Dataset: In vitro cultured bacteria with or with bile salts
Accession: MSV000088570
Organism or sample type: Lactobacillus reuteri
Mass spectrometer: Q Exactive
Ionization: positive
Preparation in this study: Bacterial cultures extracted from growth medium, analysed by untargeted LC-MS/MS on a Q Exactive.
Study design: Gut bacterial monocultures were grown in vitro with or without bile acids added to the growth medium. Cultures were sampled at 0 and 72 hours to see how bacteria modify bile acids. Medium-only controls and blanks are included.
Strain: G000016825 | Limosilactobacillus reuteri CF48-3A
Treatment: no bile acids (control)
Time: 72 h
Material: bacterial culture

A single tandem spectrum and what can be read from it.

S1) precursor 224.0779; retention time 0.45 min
strong (>30%): 70.065 [C4H8N+] 178.073 [C7H8N5O+] 181.097 209.092
medium (5-30%): 56.050 [C3H6N+] 84.044 [C4H6NO+] 84.081 [C5H10N+] 86.096 104.053 110.071 [C5H8N3+] 129.102 151.087 209.129 224.078 [C8H10N5O3+ (precursor)]
What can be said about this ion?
Ion formula probably C8H10N5O3+. This spectrum alone may not be enough to confirm it.
Possible structures for C8H9N5O3 [M+H]+ (probability): 2-[(6-oxo-1,7-dihydropurin-2-yl)amino]propanoic acid, CC(Nc1nc2nc[nH]c2c(=O)[nH]1)C(=O)O: 0.40; none of these: 0.60
